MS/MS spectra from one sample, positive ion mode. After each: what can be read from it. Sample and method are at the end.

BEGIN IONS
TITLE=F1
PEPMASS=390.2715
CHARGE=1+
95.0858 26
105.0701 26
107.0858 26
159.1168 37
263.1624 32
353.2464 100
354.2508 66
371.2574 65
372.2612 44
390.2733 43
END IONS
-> Composition C24H37O4+; not identified further. Likely class: Steroids and steroid derivatives. The selected precursor is its M+1 isotope peak. Estimated probability 0.95. Observed at 242 s.

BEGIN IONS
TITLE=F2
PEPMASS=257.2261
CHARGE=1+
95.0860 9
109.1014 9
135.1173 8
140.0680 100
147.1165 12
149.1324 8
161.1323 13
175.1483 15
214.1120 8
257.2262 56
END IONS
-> Composition C19H29+; not identified further. Observed at 268 s.

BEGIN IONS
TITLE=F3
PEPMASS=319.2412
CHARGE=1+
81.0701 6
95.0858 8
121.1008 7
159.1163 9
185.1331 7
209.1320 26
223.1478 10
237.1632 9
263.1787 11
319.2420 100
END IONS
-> Ion formula probably C24H31+. Estimated probability 0.77. Observed at 258 s.
Peak assignments: 81.0701 = C6H9+ | 95.0858 = C7H11+ | 121.1008 = C9H13+ (loss of C15H18) | 159.1163 = C12H15+ (loss of C12H16) | 185.1331 = C14H17+ (loss of C10H14) | 209.1320 = C16H17+ (loss of C8H14) | 223.1478 = C17H19+ (loss of C7H12) | 237.1632 = C18H21+ (loss of C6H10) | 319.2420 = precursor

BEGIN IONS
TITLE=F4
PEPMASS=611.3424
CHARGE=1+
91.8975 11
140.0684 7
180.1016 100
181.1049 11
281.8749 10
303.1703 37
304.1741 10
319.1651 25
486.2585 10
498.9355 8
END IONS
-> Ion C33H47N4O7+, likely [M+H]+ of C33H46N4O7; structure open. Estimated probability 0.80. Observed at 248 s.
Peak assignments: 180.1016 = C10H14NO2+ | 303.1703 = C17H23N2O3+ | 319.1651 = C17H23N2O4+ | 486.2585 = C26H36N3O6+ (loss of C7H11NO)

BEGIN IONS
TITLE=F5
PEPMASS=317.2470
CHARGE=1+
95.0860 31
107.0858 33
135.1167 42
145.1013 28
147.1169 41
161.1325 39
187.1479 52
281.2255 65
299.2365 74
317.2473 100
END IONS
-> Ion C21H33O2+, likely [M+H]+ of C21H32O2; structure open. Likely class: Steroids and steroid derivatives. Estimated probability 0.82. Observed at 243 s.
Possible structures (probability): CC(=O)C1=CCC2C3CCC4CC(O)CCC4(C)C3CCC12C as [M+H]+ 23% | CC(=O)C1(O)CCC2C3CCC4CC(O)CCC4(C)C3CCC21C as [M+H-H2O]+ 5% | 3alpha,12alpha-Dihydroxy-5beta-pregnan-20-one, CC(=O)C1CCC2C3CCC4CC(O)CCC4(C)C3CC(O)C12C as [M+H-H2O]+ 3% | other 69%
Peak assignments: 95.0860 = C7H11+ | 107.0858 = C8H11+ | 135.1167 = C10H15+ (loss of C11H18O2) | 145.1013 = C11H13+ (loss of C10H20O2) | 147.1169 = C11H15+ (loss of C10H18O2) | 161.1325 = C12H17+ (loss of C9H16O2) | 187.1479 = C14H19+ (loss of C7H14O2) | 299.2365 = C21H31O+ (loss of H2O) | 317.2473 = precursor

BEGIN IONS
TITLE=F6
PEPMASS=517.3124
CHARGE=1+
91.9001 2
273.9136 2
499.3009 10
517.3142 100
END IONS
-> Ion formula probably C28H46NaO7+. This scan alone may not settle the call. Observed at 234 s.

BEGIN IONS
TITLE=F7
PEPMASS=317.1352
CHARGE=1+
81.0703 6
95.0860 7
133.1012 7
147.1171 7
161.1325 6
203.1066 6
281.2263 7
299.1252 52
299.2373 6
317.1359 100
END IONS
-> Ion C16H22NaO5+, likely [M+Na]+ of C16H22O5; structure open. Estimated probability 0.87. Observed at 248 s.
Peak assignments: 81.0703 = C6H9+ | 95.0860 = C7H11+ | 133.1012 = C10H13+ (loss of C6H9NaO5) | 147.1171 = C11H15+ (loss of C5H7NaO5) | 161.1325 = C12H17+ (loss of C4H5NaO5) | 203.1066 = C13H15O2+ (loss of C3H7NaO3) | 299.1252 = C16H20NaO4+ (loss of H2O) | 317.1359 = precursor

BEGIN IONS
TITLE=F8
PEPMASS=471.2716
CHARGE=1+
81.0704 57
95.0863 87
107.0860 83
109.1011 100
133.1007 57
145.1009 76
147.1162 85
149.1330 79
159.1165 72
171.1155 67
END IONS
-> Ion C26H40NaO6+, likely [M+Na]+ of C26H40O6; structure open. Estimated probability 0.78. Observed at 265 s.
Possible structures for C26H40O6 [M+Na]+ (probability): CC(CCC(=O)O)C1CCC2C3CCC4CC(OC=O)CCC4(C)C3CC(OC=O)C12C 14% | CC(CCC(=O)O)C1CCC2C3C(OC=O)CC4CC(OC=O)CCC4(C)C3CCC12C 4% | COC1OC2CC(C)(O)C(CCC(C)=CC(O)C3OC(=O)C=C3C)C3(C)CCCC1(C)C23 3% | other 79%
Peak assignments: 81.0704 = C6H9+ | 95.0863 = C7H11+ | 107.0860 = C8H11+ | 109.1011 = C8H13+ | 133.1007 = C10H13+ | 145.1009 = C11H13+ | 147.1162 = C11H15+ | 149.1330 = C11H17+ | 159.1165 = C12H15+

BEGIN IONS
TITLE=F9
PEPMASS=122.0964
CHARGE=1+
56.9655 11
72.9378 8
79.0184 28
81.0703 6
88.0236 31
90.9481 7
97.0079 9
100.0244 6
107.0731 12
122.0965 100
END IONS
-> Ion C8H12N+, likely [M+H]+ of C8H11N; structure open. Observed at 246 s.

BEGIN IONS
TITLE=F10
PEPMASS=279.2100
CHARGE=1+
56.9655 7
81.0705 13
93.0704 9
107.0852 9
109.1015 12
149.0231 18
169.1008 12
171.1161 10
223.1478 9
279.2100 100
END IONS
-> Ion formula probably C21H27+. This scan alone may not settle the call. Estimated probability 0.87. Observed at 240 s.
Peak assignments: 81.0705 = C6H9+ (loss of C15H18) | 93.0704 = C7H9+ (loss of C14H18) | 107.0852 = C8H11+ (loss of C13H16) | 109.1015 = C8H13+ (loss of C13H14) | 169.1008 = C13H13+ (loss of C8H14) | 171.1161 = C13H15+ (loss of C8H12) | 223.1478 = C17H19+ (loss of C4H8) | 279.2100 = precursor

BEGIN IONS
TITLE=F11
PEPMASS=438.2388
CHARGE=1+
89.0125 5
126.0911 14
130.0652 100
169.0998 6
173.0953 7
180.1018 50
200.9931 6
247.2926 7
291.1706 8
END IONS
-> Ion formula probably C25H32N3O4+. Estimated probability 0.66. Observed at 263 s.
Peak assignments: 126.0911 = C7H12NO+ | 130.0652 = C9H8N+ | 180.1018 = C10H14NO2+ | 291.1706 = C16H23N2O3+ (loss of C9H9NO)

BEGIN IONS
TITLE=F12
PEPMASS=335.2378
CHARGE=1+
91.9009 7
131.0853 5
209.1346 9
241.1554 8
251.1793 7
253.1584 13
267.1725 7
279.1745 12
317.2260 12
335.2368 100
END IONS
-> Ion formula probably C24H31O+. This scan alone may not settle the call. Estimated probability 0.82. Observed at 231 s.
Peak assignments: 131.0853 = C10H11+ | 251.1793 = C19H23+ (loss of C5H8O) | 253.1584 = C18H21O+ (loss of C6H10) | 279.1745 = C20H23O+ (loss of C4H8) | 317.2260 = C24H29+ (loss of H2O) | 335.2368 = precursor

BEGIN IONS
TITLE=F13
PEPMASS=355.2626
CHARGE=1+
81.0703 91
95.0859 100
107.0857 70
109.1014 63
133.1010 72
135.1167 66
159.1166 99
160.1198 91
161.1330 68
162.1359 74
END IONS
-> Ion formula probably C24H35O2+. Estimated probability 0.58. Observed at 267 s.
Peak assignments: 81.0703 = C6H9+ | 95.0859 = C7H11+ | 107.0857 = C8H11+ | 109.1014 = C8H13+ | 133.1010 = C10H13+ | 135.1167 = C10H15+ | 159.1166 = C12H15+ (loss of C12H20O2) | 161.1330 = C12H17+ (loss of C12H18O2)

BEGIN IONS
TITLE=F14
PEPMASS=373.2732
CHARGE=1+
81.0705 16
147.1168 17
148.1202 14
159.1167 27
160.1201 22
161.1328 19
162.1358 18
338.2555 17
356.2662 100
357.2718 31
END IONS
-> Ion formula probably C24H37O3+. Much of the strong signal is not assigned to this ion. Observed at 269 s.

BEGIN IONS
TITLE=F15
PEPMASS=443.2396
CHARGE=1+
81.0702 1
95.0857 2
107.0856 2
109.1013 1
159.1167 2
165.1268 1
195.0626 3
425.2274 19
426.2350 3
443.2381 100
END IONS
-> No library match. Tentative formulas, best first: C21H35N2O8+, score 0.16. Low-mass fragments fit 159.1167 C12H15+, 109.1013 C8H13+, 107.0856 C8H11+, 95.0857 C7H11+, 81.0702 C6H9+. Observed at 270 s.

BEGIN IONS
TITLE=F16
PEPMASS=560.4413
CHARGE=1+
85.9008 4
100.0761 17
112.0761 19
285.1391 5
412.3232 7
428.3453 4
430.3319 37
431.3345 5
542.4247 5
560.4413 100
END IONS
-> Ion C33H58N3O4+, likely [M+H]+ of C33H57N3O4; structure open. Estimated probability 0.74. Observed at 247 s.
Possible structures for C33H57N3O4 [M+H]+ (probability): CC(=O)NCCCCNCCCNC(=O)CC=C(C)C1CCC2C3C(O)CC4CC(O)CCC4(C)C3CCC12C (in silico) 17% | other 83%
Peak assignments: 100.0761 = C5H10NO+ | 112.0761 = C6H10NO+ | 428.3453 = C32H44+• | 430.3319 = C27H44NO3+ (loss of C6H14N2O) | 560.4413 = precursor

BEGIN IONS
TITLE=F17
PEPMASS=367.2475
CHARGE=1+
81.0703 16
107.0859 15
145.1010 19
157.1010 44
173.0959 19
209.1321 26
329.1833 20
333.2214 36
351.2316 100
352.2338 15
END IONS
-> Ion C21H35O5+, likely [M+H]+ of C21H34O5; structure open. Estimated probability 0.75. Observed at 245 s.
Peak assignments: 81.0703 = C6H9+ | 107.0859 = C8H11+ | 145.1010 = C11H13+ | 157.1010 = C12H13+ | 173.0959 = C12H13O+ (loss of C9H22O4)

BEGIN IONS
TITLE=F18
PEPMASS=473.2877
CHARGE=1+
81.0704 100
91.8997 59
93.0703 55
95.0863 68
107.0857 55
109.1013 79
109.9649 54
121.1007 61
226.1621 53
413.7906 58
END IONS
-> Ion formula probably C26H42NaO6+. This scan alone may not settle the call. Estimated probability 0.71. Observed at 254 s.
Peak assignments: 81.0704 = C6H9+ | 93.0703 = C7H9+ | 95.0863 = C7H11+ | 107.0857 = C8H11+ | 109.1013 = C8H13+ | 121.1007 = C9H13+

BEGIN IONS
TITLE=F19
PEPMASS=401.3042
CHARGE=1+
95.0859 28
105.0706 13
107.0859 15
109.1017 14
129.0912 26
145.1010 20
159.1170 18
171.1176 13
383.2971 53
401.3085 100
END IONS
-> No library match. No confident formula. Low-mass fragments fit 171.1176 C13H15+, 159.1170 C12H15+, 145.1010 C11H13+, 129.0912 C7H13O2+, 109.1017 C8H13+, 107.0859 C8H11+, 95.0859 C7H11+. Observed at 260 s.

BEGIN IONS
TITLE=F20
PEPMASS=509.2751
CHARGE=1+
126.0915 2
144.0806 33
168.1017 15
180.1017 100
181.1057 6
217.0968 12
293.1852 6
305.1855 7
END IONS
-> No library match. Tentative formulas, best first: C28H37N4O5+, score 0.22. Low-mass fragments fit 144.0806 C10H10N+. Observed at 233 s.

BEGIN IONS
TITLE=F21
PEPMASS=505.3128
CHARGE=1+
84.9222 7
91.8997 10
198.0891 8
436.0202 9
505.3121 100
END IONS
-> Ion formula probably C27H46NaO7+. This scan alone may not settle the call. Observed at 255 s.

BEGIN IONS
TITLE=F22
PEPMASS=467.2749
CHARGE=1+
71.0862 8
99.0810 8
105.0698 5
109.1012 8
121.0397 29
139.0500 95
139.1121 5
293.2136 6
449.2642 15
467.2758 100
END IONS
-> Ion formula probably C24H39N2O7+. This scan alone may not settle the call. Estimated probability 0.72. Observed at 237 s.
Peak assignments: 71.0862 = C5H11+ | 99.0810 = C6H11O+ | 105.0698 = C8H9+ | 109.1012 = C8H13+ | 121.0397 = C6H5N2O+ | 139.0500 = C6H7N2O2+ | 139.1121 = C9H15O+ | 449.2642 = C24H37N2O6+ (loss of H2O) | 467.2758 = precursor

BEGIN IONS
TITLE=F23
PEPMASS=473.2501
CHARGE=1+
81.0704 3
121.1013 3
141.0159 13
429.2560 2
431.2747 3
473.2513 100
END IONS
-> Ion C25H38NaO7+, likely [M+Na]+ of C25H38O7; structure open. Estimated probability 0.75. Observed at 261 s.
Peak assignments: 81.0704 = C6H9+ | 121.1013 = C9H13+ | 141.0159 = C4H6NaO4+ | 473.2513 = precursor

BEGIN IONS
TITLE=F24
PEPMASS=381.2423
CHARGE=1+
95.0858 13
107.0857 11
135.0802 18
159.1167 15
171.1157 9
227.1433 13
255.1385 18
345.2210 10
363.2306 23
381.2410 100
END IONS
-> Composition C25H33O3+; not identified further. Estimated probability 0.93. Observed at 252 s.
Peak assignments: 95.0858 = C7H11+ | 107.0857 = C8H11+ | 135.0802 = C9H11O+ | 159.1167 = C12H15+ | 227.1433 = C16H19O+ (loss of C9H14O2) | 255.1385 = C17H19O2+ (loss of C8H14O) | 345.2210 = C25H29O+ (loss of 2 H2O) | 381.2410 = precursor

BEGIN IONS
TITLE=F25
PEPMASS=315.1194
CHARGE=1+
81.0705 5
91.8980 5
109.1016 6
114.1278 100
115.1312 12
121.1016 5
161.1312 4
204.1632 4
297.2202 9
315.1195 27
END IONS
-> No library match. Tentative formulas, best first: C14H23N2O2S2+, score 0.09. Low-mass fragments fit 114.1278 C7H16N+, 109.1016 C8H13+. Observed at 266 s.

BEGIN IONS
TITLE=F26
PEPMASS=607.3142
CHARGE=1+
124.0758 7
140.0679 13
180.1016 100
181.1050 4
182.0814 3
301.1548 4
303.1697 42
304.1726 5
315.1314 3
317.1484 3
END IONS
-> Ion formula probably C33H43N4O7+. Likely class: Tetrapyrroles and derivatives. Estimated probability 0.89. Observed at 245 s.
Peak assignments: 124.0758 = C7H10NO+ | 180.1016 = C10H14NO2+ | 301.1548 = C17H21N2O3+ | 303.1697 = C17H23N2O3+

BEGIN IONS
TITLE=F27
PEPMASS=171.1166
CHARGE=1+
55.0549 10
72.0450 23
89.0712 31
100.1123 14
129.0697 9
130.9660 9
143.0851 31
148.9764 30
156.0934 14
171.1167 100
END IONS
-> Composition C13H15+; not identified further. This scan alone may not settle the call. Observed at 243 s.

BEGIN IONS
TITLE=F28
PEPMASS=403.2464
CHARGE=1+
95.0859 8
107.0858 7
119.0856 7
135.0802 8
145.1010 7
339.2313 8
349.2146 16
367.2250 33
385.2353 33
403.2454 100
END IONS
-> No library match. No confident formula. Mass differences fit 2 H2O to 367.2250, 3 H2O to 349.2146, CH2O2 + H2O to 339.2313. Low-mass fragments fit 145.1010 C11H13+, 135.0802 C9H11O+, 119.0856 C9H11+, 107.0858 C8H11+, 95.0859 C7H11+. Observed at 239 s.

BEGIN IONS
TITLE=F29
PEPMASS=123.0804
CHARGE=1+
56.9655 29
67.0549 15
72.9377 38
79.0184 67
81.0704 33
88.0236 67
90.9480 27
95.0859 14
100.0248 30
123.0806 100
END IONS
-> Ion C8H11O+, likely [M+H]+ of C8H10O; structure open. Observed at 237 s.

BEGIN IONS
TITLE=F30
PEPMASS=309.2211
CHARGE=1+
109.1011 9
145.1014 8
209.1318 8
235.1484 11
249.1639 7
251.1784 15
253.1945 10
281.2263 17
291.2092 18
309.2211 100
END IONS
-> Ion formula probably C22H29O+. This scan alone may not settle the call. Estimated probability 0.83. Observed at 238 s.
Peak assignments: 109.1011 = C8H13+ | 145.1014 = C11H13+ (loss of C11H16O) | 209.1318 = C16H17+ (loss of C6H12O) | 235.1484 = C18H19+ (loss of C4H10O) | 249.1639 = C19H21+ (loss of C3H8O) | 253.1945 = C19H25+ (loss of C3H4O) | 281.2263 = C21H29+ (loss of CO) | 309.2211 = precursor

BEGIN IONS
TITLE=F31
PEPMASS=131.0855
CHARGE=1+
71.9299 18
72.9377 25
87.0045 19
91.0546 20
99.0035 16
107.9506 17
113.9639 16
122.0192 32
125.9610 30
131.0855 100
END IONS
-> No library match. No confident formula. Low-mass fragments fit 91.0546 C7H7+. Possible markers: 91.0546 (benzyl or tropylium). Observed at 244 s.

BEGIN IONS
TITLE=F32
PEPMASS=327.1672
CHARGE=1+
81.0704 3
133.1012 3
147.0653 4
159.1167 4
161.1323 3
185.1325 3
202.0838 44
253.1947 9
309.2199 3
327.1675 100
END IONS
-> Ion formula probably C17H24N2NaO3+. This scan alone may not settle the call. Estimated probability 0.79. Observed at 235 s.
Peak assignments: 81.0704 = C6H9+ | 133.1012 = C10H13+ (loss of C7H11N2NaO3) | 159.1167 = C12H15+ (loss of C5H9N2NaO3) | 161.1323 = C12H17+ (loss of C5H7N2NaO3) | 185.1325 = C14H17+ (loss of C3H7N2NaO3) | 202.0838 = C10H13NNaO2+ (loss of C7H11NO) | 327.1675 = precursor

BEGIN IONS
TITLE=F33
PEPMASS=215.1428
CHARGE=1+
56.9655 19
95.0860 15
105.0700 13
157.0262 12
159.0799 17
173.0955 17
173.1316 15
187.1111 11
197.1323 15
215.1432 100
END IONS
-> Composition C15H19O+; not identified further. Estimated probability 1.00. Observed at 256 s.
Possible structures for C15H20O2 [M+H-H2O]+ (probability): C=C1C(=O)OC2CC3(C)CCCC(=C)C3CC12 18% | other 82%
Peak assignments: 95.0860 = C7H11+ (loss of C8H8O) | 105.0700 = C8H9+ (loss of C7H10O) | 159.0799 = C11H11O+ (loss of C4H8) | 173.0955 = C12H13O+ (loss of C3H6) | 187.1111 = C13H15O+ (loss of C2H4) | 197.1323 = C15H17+ (loss of H2O) | 215.1432 = precursor

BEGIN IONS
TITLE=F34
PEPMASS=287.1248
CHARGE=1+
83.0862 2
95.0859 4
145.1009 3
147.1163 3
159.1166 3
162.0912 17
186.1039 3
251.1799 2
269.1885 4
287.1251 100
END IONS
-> Ion C15H20NaO4+, likely [M+Na]+ of C15H20O4; structure open. Observed at 238 s.

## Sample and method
Organism or sample type: Rattus norvegicus
Instrument: Q Exactive
Time: time point 4
Sleep: ad libitum
Method: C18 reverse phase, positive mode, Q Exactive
Extract: methanol-water methanol-water (1:1)
Material: feces
Strain: Sprague Dawley
Latitude and longitude as deposited: 42.06 N, 87.67 W
Treatment: control diet
Dataset: ONR Primary - Stool and Plasma
